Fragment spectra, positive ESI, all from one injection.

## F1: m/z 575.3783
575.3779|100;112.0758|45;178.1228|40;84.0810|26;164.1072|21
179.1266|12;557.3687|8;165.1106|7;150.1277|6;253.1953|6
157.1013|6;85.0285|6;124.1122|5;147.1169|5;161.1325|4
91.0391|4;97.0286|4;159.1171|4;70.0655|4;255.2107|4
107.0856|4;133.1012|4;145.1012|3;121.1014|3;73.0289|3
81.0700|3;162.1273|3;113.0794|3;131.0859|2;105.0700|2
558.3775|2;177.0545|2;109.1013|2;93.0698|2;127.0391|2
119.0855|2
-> Neutral losses: H2O to 557.3687. Small ions: 164.1072 C10H14NO+, 157.1013 C12H13+, 150.1277 C10H16N+, 112.0758 C6H10NO+, 84.0810 C5H10N+. Tentative formulas, best first: C31H51N4O6+ 0.17. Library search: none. It comes off at 8.3 min.

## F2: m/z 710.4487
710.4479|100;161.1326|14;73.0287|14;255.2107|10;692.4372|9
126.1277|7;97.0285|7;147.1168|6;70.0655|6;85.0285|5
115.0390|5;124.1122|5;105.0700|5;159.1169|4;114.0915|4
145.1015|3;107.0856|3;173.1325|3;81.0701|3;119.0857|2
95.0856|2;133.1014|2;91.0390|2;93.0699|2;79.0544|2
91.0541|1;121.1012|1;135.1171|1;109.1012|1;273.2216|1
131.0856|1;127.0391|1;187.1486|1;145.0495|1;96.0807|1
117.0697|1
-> Neutral losses: H2O to 692.4372. Fragment formulas: 255.2107 C19H27+, 161.1326 C12H17+, 73.0287 C3H5O2+. [M+H]+ of C38H63NO11; a weak lead is CC1CCC2(NC1)OC1CC3C4CCC5CC(OC6OC(CO)C(OC7OCC(O)C(O)C7O)C(O)C6O)CCC5(C)C4CCC3(C)C1C2C or something close to it. Class: Steroids and steroid derivatives. It comes off at 8.5 min.
Structure candidates for C38H63NO11 [M+H]+, most likely first: CC1CCC2(NC1)OC1CC3C4CCC5CC(OC6OC(CO)C(OC7OCC(O)C(O)C7O)C(O)C6O)CCC5(C)C4CCC3(C)C1C2C: 0.33; CC1CCC2(NC1)OC1CC3C4CCC5CC(OC6OC(CO)C(O)C(OC7OCC(O)C(O)C7O)C6O)CCC5(C)C4CCC3(C)C1C2C: 0.04; CC1CCC2(NC1)OC1CC3C4CCC5CC(OC6OC(COC7OCC(O)C(O)C7O)C(O)C(O)C6O)CCC5(C)C4CCC3(C)C1C2C: 0.03; none of these: 0.60

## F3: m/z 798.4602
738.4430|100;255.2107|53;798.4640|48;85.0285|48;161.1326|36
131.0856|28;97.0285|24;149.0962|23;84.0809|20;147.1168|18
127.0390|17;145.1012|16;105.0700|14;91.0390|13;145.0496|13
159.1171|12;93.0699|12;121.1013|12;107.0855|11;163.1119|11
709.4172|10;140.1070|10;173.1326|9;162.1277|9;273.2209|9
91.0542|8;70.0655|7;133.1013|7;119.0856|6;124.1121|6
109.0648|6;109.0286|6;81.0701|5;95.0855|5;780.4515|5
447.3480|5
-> Peaks explained: 738.4430 C39H64NO12+, 255.2107 C19H27+. Likely formula C41H67NO14 ([M+H]+, ion C41H68NO14+). It comes off at 8.6 min.

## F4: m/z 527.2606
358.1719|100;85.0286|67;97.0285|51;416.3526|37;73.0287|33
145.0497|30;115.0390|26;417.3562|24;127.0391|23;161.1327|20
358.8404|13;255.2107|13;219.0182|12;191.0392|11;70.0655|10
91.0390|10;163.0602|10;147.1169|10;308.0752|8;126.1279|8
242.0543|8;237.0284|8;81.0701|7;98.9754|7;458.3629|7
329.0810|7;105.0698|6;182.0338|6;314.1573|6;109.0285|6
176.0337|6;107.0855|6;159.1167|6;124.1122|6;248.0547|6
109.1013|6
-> Small ions: 127.0391 C6H7O3+, 115.0390 C5H7O3+, 97.0285 C5H5O2+, 85.0286 C4H5O2+, 73.0287 C3H5O2+. No confident formula. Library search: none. It comes off at 8.6 min.

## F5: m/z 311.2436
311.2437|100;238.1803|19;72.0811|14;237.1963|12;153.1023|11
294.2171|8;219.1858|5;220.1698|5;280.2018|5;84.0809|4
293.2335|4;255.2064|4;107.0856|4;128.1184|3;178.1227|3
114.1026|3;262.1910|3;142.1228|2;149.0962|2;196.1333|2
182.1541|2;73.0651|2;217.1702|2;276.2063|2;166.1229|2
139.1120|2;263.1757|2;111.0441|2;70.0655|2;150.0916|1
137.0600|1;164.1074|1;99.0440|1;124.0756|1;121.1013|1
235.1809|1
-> Neutral losses: NH3 to 294.2171, H2O to 293.2335, CH5N to 280.2018. Likely formula C16H30N4O2 ([M+H]+, ion C16H31N4O2+). A better scan would help confirm this. It comes off at 8.4 min.

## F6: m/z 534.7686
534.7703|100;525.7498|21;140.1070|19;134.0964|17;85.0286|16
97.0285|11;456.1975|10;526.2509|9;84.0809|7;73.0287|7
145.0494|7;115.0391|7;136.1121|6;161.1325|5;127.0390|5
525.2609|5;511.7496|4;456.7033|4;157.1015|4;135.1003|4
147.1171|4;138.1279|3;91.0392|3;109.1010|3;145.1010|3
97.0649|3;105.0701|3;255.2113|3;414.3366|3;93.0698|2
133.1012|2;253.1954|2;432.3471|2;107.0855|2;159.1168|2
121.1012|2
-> Small ions: 140.1070 C8H14NO+, 134.0964 C9H12N+, 97.0285 C5H5O2+, 85.0286 C4H5O2+, 84.0809 C5H10N+. No confident formula. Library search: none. It comes off at 8.4 min.

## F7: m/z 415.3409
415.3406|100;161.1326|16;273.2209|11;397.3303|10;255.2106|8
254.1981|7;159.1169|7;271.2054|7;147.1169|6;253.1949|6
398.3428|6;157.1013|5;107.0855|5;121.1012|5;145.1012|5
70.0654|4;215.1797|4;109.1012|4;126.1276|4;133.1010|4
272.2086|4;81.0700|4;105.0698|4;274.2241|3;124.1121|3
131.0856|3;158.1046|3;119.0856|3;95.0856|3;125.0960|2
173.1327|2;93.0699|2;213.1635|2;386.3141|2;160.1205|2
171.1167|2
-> Neutral losses: H2O to 397.3303. Ion formula probably C27H44NO2+. Class: Steroids and steroid derivatives. What was isolated is the M+1 isotope of that ion. It comes off at 8.6 min.

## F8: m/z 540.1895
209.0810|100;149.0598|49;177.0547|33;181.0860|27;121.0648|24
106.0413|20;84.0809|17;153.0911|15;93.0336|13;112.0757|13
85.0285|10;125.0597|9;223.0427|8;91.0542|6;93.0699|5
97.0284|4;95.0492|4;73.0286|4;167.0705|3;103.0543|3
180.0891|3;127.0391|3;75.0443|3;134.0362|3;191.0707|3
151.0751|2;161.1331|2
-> Small ions: 121.0648 C8H9O+, 112.0757 C6H10NO+, 93.0336 C6H5O+, 85.0285 C4H5O2+, 84.0809 C5H10N+. Tentative formulas, best first: C21H34NO15+ 0.41. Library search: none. It comes off at 8.3 min.

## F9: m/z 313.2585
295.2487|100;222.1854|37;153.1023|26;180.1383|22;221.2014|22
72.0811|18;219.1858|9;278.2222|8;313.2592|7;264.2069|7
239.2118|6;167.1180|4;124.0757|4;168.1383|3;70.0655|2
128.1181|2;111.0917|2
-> Neutral losses: H2O to 295.2487. Tentative formulas, best first: C16H33N4O2+ 0.82. Top candidate: [M+H]+ of C16H32N4O2. Under C16H33N4O2+: main product ions: 295.2487 C16H31N4O+, 222.1854 C14H24NO+. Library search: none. It comes off at 8.6 min.

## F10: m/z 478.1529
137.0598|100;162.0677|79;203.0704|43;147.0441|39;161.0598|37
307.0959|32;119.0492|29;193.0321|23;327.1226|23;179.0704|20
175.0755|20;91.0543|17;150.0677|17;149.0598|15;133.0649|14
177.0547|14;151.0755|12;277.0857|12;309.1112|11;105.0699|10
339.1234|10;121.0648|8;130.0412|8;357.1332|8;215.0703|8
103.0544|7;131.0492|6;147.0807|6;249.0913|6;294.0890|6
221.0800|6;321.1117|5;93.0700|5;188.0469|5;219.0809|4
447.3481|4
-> Reads as calcium adduct ion (CaC17H32N3O8S+). It comes off at 8.4 min.

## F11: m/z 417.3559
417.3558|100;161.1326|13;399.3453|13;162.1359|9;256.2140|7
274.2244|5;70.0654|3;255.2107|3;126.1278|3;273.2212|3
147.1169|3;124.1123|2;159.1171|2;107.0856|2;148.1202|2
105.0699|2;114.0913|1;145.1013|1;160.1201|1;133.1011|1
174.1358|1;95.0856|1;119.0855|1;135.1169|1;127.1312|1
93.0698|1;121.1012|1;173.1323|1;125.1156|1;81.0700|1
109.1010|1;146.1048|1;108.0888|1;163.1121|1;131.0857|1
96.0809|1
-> Neutral losses: H2O to 399.3453. Tentatively Tomatidine, CC1CCC2(NC1)OC1CC3C4CCC5CC(O)CCC5(C)C4CCC3(C)C1C2C (C27H45NO2, [M+H]+). What was isolated is the M+1 isotope of that ion. It comes off at 8.5 min.

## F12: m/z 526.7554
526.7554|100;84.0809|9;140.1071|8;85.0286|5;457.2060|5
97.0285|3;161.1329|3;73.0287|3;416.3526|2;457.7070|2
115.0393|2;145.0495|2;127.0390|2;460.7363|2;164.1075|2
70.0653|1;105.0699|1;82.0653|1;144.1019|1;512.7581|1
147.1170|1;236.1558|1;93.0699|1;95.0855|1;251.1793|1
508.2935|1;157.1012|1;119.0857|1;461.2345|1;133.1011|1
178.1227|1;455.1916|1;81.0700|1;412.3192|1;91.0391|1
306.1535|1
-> Small ions: 161.1329 C12H17+, 140.1071 C8H14NO+, 97.0285 C5H5O2+, 85.0286 C4H5O2+, 84.0809 C5H10N+. No confident formula. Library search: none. It comes off at 8.4 min.

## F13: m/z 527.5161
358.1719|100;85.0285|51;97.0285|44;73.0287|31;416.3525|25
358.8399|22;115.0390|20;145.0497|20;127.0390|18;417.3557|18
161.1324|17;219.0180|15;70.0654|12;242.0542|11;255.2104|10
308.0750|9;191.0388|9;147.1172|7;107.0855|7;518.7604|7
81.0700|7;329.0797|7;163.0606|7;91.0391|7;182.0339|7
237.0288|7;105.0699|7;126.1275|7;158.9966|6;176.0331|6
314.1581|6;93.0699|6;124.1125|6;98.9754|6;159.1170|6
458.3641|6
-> Small ions: 127.0390 C6H7O3+, 115.0390 C5H7O3+, 97.0285 C5H5O2+, 85.0285 C4H5O2+, 73.0287 C3H5O2+. No confident formula. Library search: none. It comes off at 8.6 min.

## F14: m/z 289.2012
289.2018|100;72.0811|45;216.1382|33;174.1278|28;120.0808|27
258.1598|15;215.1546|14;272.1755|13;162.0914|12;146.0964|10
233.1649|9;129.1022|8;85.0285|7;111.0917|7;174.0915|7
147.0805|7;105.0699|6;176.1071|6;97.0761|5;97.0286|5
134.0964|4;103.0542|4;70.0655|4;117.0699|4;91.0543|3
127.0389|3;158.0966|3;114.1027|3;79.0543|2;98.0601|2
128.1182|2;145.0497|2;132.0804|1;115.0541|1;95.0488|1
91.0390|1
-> Neutral losses: NH3 to 272.1755, CH5N to 258.1598. Tentative formulas, best first: C16H25N4O+ 0.66. Top candidate: [M+H]+ of C16H24N4O. Under C16H25N4O+: assigned ions: 216.1382 C14H18NO+, 174.1278 C12H16N+, 72.0811 C4H10N+. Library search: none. It comes off at 8.5 min.

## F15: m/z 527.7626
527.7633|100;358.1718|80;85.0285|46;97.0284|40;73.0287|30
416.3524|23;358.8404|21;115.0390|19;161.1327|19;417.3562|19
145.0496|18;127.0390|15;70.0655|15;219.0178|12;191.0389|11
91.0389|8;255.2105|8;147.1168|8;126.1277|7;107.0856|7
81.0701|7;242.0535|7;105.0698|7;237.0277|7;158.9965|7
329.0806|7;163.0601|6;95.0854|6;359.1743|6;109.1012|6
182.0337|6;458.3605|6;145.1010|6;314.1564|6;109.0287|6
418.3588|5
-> Small ions: 161.1327 C12H17+, 115.0390 C5H7O3+, 97.0284 C5H5O2+, 85.0285 C4H5O2+, 73.0287 C3H5O2+. No confident formula. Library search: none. It comes off at 8.6 min.

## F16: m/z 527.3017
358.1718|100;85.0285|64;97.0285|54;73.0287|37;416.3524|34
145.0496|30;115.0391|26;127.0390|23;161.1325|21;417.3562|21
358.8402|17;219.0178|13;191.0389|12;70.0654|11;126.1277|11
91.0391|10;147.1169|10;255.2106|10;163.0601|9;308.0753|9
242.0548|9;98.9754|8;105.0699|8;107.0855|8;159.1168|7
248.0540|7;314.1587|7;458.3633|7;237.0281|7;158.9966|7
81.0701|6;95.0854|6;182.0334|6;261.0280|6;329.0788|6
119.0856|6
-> Small ions: 127.0390 C6H7O3+, 115.0391 C5H7O3+, 97.0285 C5H5O2+, 85.0285 C4H5O2+, 73.0287 C3H5O2+. No confident formula. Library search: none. It comes off at 8.6 min.

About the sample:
Species: Solanum lycopersicum
Instrument: Q Exactive
Sample: material: Roots; extract: methanol-water (1:1); method: Scherzo column, positive ESI, Q Exactive
Study: Tomato Endophyte Positive Mode
